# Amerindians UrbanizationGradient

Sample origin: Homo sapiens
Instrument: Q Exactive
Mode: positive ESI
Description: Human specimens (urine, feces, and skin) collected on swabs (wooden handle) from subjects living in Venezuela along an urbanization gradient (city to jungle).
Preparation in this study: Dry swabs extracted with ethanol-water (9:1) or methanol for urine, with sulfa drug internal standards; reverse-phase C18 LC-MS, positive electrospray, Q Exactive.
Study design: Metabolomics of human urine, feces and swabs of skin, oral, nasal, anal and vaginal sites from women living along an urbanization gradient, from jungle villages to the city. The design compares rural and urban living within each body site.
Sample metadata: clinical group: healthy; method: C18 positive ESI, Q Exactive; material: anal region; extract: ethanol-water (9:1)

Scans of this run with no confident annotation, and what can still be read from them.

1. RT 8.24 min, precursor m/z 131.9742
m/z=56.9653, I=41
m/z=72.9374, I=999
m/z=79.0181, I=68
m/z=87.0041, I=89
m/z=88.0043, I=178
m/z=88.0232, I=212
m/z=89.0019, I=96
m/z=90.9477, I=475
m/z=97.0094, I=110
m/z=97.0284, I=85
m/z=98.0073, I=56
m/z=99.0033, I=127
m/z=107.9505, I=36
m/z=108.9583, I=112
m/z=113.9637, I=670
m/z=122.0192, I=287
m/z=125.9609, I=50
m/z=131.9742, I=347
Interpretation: Likely iron adduct ion: FeC2H6NO2+. Estimated probability 0.97.

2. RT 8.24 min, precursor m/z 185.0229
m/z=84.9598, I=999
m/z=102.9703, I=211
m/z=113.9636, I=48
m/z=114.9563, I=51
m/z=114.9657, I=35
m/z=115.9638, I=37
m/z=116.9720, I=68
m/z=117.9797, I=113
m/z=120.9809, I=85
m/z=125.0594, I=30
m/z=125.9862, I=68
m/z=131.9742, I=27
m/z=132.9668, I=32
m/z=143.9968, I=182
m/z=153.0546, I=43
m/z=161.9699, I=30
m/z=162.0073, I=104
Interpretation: Reads as inorganic or metal-containing ion. Estimated probability 0.80.

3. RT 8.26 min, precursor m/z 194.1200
m/z=58.0656, I=150 "C3H8N+"
m/z=82.9336, I=28
m/z=89.0598, I=71
m/z=105.0698, I=22 "C8H9+"
m/z=107.0491, I=43 "C7H7O+"
m/z=109.9588, I=40
m/z=133.0647, I=44 "C9H9O+"
m/z=133.1010, I=48
m/z=135.0440, I=535 "C8H7O2+"
m/z=135.0803, I=21
m/z=141.9705, I=112
m/z=142.9784, I=116
m/z=147.9571, I=20
m/z=149.0964, I=20
m/z=156.9576, I=19
m/z=170.9731, I=241
m/z=177.0540, I=22
m/z=194.1175, I=999 "precursor"
Interpretation: Ion C11H16NO2+, likely [M+H]+ of C11H15NO2; structure open. Estimated probability 0.74.

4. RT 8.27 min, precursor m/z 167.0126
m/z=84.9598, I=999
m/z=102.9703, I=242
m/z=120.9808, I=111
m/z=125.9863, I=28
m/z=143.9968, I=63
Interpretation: Likely calcium adduct ion: CaC5H7N2O2+. Estimated probability 0.89.

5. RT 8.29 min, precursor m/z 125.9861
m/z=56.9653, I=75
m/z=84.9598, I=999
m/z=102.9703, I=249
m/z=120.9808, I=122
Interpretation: Likely calcium adduct ion: CaC3H4NO2+. Estimated probability 0.65.

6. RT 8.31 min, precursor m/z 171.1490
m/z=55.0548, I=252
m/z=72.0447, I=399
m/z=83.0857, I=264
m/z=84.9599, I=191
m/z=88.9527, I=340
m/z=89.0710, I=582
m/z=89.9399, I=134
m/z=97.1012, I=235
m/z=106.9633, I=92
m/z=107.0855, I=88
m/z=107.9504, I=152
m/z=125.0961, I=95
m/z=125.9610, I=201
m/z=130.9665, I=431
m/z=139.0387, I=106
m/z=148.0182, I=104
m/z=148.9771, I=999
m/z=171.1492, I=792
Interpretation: Best ion formula, uncertain: C9H19N2O+. Much of the strong signal is not assigned to this ion.

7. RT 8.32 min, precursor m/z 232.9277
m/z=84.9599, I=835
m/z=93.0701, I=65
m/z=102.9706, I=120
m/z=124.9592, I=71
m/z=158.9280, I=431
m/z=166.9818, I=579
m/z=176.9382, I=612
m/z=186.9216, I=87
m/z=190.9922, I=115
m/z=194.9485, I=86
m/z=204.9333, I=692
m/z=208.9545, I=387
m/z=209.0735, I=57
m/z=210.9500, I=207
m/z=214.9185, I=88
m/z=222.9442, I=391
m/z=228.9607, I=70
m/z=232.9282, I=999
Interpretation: Reads as inorganic or metal-containing ion. Estimated probability 0.80.

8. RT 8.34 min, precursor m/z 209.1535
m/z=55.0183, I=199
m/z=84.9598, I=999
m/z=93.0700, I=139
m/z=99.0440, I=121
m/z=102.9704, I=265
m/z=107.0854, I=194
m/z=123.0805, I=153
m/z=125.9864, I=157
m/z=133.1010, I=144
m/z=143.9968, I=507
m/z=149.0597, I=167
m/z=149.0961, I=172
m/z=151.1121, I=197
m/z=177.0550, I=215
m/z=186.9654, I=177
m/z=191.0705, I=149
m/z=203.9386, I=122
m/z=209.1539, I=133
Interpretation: Ion C13H21O2+, likely [M+H]+ of C13H20O2; structure open. Much of the strong signal is not assigned to this ion.

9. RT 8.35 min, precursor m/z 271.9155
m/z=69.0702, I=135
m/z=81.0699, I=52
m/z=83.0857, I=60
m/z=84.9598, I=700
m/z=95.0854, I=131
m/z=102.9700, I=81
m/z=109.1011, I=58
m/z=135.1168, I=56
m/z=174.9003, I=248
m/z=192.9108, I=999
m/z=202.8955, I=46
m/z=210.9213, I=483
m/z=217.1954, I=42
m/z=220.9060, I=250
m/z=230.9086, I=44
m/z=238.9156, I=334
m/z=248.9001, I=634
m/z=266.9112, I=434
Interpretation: Reads as inorganic or metal-containing ion. Estimated probability 0.80.

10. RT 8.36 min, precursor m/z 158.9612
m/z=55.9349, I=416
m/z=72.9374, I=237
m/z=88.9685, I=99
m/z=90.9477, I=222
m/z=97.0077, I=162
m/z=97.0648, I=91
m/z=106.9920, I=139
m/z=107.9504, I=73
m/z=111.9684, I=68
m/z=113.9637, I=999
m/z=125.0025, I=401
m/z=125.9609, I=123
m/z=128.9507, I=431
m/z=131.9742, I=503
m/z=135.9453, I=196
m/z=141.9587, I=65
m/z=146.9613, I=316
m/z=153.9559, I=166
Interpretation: Reads as inorganic or metal-containing ion. Estimated probability 0.80.

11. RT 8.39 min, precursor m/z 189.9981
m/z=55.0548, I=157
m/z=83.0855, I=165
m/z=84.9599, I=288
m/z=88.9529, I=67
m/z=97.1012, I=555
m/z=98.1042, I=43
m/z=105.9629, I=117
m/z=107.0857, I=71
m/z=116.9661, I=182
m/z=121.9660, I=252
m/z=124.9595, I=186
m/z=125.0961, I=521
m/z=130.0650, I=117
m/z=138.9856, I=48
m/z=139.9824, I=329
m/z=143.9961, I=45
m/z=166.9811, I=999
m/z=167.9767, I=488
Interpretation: Reads as inorganic or metal-containing ion. Estimated probability 0.80.

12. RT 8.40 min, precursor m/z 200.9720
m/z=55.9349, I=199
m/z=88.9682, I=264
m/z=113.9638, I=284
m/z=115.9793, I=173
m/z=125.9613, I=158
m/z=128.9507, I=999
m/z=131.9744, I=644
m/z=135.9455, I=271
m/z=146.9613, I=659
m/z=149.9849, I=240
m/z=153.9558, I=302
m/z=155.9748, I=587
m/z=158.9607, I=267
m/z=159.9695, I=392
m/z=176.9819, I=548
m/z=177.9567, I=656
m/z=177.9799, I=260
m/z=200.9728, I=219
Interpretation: Likely iron adduct ion: FeC5H7NO4+. This scan alone may not settle the call. Estimated probability 0.95.

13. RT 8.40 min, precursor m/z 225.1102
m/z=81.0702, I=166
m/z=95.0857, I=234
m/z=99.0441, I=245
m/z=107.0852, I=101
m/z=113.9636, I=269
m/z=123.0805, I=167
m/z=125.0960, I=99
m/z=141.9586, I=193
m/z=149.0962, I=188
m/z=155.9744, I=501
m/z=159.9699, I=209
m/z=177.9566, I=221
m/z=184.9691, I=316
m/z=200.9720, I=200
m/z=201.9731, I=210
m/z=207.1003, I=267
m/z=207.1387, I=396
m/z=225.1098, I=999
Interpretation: Best ion formula, uncertain: C10H18NaO4+. This ion alone may not settle the call.

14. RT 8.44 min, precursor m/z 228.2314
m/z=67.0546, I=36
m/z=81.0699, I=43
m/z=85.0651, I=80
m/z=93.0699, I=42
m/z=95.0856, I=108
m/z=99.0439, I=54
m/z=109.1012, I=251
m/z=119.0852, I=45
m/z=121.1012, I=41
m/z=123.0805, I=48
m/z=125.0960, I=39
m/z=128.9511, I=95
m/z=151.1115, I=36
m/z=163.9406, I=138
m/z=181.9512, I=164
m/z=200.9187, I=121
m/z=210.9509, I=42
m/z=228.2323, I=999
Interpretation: The ion is C14H30NO+.

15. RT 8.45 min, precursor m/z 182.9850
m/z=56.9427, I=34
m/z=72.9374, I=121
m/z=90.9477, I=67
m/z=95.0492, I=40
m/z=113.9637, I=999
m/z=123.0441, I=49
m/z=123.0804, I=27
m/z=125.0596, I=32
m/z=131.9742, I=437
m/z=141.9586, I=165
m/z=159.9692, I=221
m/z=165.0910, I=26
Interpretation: Reads as inorganic or metal-containing ion. Estimated probability 0.80.
